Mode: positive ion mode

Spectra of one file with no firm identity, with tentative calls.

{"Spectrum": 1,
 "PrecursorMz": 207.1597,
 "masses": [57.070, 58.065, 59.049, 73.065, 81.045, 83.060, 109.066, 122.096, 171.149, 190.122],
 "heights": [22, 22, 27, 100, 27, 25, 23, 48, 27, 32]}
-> Best ion formula, uncertain: C10H23O4+.

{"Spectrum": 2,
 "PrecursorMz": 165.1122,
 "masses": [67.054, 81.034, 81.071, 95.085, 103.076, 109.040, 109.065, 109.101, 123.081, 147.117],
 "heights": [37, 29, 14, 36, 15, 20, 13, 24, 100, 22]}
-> Best ion formula, uncertain: C7H17O4+. This spectrum alone may not be enough to confirm it.

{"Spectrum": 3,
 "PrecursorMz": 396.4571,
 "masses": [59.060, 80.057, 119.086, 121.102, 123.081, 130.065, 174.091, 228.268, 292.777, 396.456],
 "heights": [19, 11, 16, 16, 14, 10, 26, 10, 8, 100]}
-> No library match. No formula scored well. By mass alone: 130.065 C9H8N+, 123.081 C8H11O+, 121.102 C9H13+, 119.086 C9H11+, 59.060 C2H7N2+.

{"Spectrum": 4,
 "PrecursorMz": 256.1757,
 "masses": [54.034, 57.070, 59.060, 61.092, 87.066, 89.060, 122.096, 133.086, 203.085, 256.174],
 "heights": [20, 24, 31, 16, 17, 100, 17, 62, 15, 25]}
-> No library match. No formula scored well. By mass alone: 59.060 C2H7N2+, 54.034 C3H4N+.

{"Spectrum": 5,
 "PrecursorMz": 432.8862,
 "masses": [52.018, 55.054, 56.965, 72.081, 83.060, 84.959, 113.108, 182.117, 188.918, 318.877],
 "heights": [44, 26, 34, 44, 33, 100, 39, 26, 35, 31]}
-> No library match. No formula scored well. By mass alone: 113.108 C6H13N2+, 83.060 C4H7N2+, 72.081 C4H10N+, 55.054 C4H7+, 52.018 C3H2N+.

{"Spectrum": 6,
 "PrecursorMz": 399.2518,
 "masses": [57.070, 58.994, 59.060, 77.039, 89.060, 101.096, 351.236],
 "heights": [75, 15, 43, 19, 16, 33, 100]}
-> Best ion formula, uncertain: C18H40O7P+.

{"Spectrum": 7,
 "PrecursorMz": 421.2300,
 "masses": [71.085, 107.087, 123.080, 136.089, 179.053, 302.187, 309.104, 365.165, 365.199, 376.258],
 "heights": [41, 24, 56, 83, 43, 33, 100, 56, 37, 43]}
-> Tentatively 2,6-ditert-butyl-4-(diphenylphosphorylmethyl)phenol, CC(C)(C)c1cc(CP(=O)(c2ccccc2)c2ccccc2)cc(C(C)(C)C)c1O (C27H33O2P, [M+H]+).

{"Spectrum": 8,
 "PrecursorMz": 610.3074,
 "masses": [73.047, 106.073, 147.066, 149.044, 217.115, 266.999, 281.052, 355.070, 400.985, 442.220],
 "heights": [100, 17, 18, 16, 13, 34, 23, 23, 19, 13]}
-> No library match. No formula scored well.

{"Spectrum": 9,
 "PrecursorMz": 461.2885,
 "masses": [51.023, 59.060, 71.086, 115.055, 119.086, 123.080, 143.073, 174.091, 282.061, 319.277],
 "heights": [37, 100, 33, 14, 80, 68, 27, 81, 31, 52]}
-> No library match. No formula scored well. By mass alone: 123.080 C8H11O+, 119.086 C9H11+, 115.055 C9H7+, 71.086 C5H11+, 59.060 C2H7N2+, 51.023 C4H3+.

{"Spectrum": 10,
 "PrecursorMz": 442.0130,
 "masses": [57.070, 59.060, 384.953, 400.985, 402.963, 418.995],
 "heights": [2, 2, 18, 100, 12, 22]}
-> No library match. No formula scored well.

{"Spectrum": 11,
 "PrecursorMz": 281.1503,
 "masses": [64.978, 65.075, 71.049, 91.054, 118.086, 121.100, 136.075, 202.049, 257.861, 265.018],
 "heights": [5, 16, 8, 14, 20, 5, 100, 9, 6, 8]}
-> Tentatively Val-Tyr, CC(C)C(N)C(=O)NC(Cc1ccc(O)cc1)C(=O)O or a related isomer (C14H20N2O4, [M+H]+). This spectrum alone may not be enough to confirm it. Estimated probability 0.52.
Fragment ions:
- 136.075: C8H10NO+
- 121.100: C9H13+
- 118.086: C5H12NO2+
- 91.054: C7H7+
- 71.049: C4H7O+
Chance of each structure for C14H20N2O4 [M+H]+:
- Val-Tyr, CC(C)C(N)C(=O)NC(Cc1ccc(O)cc1)C(=O)O: 30%
- none of these: 70%

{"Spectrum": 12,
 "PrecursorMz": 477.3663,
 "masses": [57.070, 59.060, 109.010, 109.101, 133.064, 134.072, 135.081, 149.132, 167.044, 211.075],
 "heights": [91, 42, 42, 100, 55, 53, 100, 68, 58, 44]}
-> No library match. No formula scored well. By mass alone: 149.132 C11H17+, 135.081 C9H11O+, 109.101 C8H13+, 59.060 C2H7N2+, 57.070 C4H9+.

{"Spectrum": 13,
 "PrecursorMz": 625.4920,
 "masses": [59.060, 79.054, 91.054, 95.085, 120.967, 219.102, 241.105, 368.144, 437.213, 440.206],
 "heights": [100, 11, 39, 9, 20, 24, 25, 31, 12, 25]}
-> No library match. No formula scored well. By mass alone: 95.085 C7H11+, 91.054 C7H7+, 79.054 C6H7+, 59.060 C2H7N2+.

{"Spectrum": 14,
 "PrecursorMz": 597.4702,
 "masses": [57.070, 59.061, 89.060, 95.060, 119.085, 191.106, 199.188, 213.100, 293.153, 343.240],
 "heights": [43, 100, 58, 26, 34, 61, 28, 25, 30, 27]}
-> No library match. Formula candidates: C30H65N2O9+, score 0.09. By mass alone: 119.085 C9H11+, 95.060 C5H7N2+, 89.060 C4H9O2+, 59.061 C2H7N2+, 57.070 C4H9+.

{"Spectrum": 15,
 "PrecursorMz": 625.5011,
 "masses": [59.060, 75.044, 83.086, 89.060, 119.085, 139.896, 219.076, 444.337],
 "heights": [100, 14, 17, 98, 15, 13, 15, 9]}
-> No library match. Formula candidates: C32H69N2O9+, score 0.19. By mass alone: 119.085 C9H11+, 89.060 C4H9O2+, 83.086 C6H11+, 75.044 C3H7O2+, 59.060 C2H7N2+.

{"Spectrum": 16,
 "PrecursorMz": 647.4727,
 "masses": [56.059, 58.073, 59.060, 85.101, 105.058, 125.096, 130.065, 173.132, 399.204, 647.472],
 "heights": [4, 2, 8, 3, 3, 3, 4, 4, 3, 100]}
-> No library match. No formula scored well. By mass alone: 173.132 C13H17+, 130.065 C9H8N+, 125.096 C8H13O+, 85.101 C6H13+, 59.060 C2H7N2+.

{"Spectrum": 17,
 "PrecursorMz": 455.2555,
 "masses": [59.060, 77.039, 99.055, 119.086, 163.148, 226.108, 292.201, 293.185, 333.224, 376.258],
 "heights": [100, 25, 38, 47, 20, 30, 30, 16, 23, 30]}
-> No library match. No formula scored well. By mass alone: 163.148 C12H19+, 119.086 C9H11+, 99.055 C4H7N2O+, 77.039 C6H5+, 59.060 C2H7N2+.

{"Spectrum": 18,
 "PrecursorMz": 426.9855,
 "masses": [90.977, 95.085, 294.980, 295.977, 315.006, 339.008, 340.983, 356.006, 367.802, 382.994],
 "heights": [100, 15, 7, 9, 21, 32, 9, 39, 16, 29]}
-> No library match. No formula scored well. Neutral losses: CO2 to 382.994. By mass alone: 95.085 C7H11+.

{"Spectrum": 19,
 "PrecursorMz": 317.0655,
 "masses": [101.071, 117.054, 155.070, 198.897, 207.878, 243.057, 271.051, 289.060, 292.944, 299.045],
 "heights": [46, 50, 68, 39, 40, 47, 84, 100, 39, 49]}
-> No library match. No formula scored well. By mass alone: 117.054 C5H9O3+, 101.071 C4H9N2O+.

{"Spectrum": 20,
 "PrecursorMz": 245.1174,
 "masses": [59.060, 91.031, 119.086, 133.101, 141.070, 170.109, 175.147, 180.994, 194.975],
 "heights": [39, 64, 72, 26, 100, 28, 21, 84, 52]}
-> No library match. No formula scored well. By mass alone: 141.070 C11H9+, 133.101 C10H13+, 119.086 C9H11+, 59.060 C2H7N2+.

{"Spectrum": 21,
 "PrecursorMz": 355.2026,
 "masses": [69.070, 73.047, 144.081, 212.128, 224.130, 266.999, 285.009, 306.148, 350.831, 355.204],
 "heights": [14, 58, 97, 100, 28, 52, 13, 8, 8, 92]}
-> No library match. No formula scored well. By mass alone: 144.081 C10H10N+, 69.070 C5H9+.

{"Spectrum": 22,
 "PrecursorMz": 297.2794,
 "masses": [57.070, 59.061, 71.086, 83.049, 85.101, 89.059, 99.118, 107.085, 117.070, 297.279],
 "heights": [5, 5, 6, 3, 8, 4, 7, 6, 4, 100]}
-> Tentatively the lipid FA 19:1 (C19H36O2, [M+H]+). Estimated probability 0.69.
Fragment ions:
- 297.279: C19H37O2+ precursor
- 107.085: C8H11+
- 99.118: C7H15+
- 85.101: C6H13+
- 83.049: C5H7O+
- 71.086: C5H11+
- 57.070: C4H9+

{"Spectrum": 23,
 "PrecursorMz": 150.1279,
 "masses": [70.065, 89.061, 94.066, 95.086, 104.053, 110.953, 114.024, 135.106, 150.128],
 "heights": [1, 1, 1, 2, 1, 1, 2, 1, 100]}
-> Best ion formula, uncertain: C10H16N+.

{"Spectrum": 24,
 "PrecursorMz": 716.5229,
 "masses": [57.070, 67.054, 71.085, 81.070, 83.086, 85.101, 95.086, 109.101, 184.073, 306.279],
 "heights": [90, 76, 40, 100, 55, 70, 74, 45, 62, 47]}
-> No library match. No formula scored well. By mass alone: 109.101 C8H13+, 95.086 C7H11+, 85.101 C6H13+, 83.086 C6H11+, 81.070 C6H9+, 71.085 C5H11+, 67.054 C5H7+, 57.070 C4H9+.

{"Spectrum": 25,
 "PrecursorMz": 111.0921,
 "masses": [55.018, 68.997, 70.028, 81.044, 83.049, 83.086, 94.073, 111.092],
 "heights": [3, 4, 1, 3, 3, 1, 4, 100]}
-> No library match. No formula scored well. By mass alone: 83.086 C6H11+, 81.044 C4H5N2+.

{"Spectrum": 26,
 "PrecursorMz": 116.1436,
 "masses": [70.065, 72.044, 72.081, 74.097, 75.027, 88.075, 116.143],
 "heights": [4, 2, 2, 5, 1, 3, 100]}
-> Likely formula C7H17N ([M+H]+, ion C7H18N+).

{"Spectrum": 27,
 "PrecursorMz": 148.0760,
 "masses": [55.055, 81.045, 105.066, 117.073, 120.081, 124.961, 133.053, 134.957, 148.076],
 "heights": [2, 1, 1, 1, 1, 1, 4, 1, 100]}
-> Likely formula C9H9NO ([M+H]+, ion C9H10NO+). Estimated probability 0.87.
Fragment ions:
- 148.076: C9H10NO+ precursor
- 133.053: C8H7NO+•
- 120.081: C8H10N+
- 55.055: C4H7+
Chance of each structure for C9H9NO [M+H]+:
- 5-ethylfuro[3,2-b]pyridine, CCc1ccc2occc2n1: 13%
- 5-methyl-1H-indol-7-ol, Cc1cc(O)c2[nH]ccc2c1: 4%
- none of these: 83%

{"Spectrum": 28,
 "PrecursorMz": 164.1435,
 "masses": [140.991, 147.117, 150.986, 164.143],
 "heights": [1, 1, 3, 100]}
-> Ion formula C11H18N+; adduct and structure open.

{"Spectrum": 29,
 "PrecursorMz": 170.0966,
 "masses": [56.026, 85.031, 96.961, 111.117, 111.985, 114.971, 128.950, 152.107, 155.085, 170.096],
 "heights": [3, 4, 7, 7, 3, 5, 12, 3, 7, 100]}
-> Best ion formula, uncertain: C12H12N+. This spectrum alone may not be enough to confirm it.

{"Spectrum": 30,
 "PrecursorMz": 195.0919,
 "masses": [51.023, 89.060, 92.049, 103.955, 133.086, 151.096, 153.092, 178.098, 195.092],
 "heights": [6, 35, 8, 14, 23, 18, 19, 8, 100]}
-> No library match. No formula scored well. By mass alone: 133.086 C6H13O3+, 51.023 C4H3+.

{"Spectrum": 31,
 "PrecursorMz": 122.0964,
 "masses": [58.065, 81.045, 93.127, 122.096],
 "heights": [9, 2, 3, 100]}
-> Likely formula C8H11N ([M+H]+, ion C8H12N+). Estimated probability 0.75.
Fragment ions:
- 122.096: C8H12N+ precursor
- 58.065: C3H8N+

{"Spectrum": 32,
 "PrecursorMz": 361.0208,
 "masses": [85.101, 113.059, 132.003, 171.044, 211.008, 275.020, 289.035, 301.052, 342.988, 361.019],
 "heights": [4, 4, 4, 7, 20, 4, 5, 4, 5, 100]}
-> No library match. No formula scored well. Neutral losses: C3H2O3 to 275.020. By mass alone: 85.101 C6H13+.

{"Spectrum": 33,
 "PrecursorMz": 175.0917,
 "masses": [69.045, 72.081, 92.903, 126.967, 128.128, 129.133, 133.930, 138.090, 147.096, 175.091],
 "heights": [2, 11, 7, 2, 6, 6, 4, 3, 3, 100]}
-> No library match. No formula scored well. Neutral losses: CO to 147.096. By mass alone: 72.081 C4H10N+, 69.045 C3H5N2+.

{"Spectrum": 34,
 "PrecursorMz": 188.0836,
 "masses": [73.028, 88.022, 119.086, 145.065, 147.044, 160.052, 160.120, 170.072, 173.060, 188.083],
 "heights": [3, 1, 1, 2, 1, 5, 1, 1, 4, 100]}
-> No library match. Formula candidates: C8H15NO2P+, score 0.85. Neutral losses: H2O to 170.072, C2H4 to 160.052.
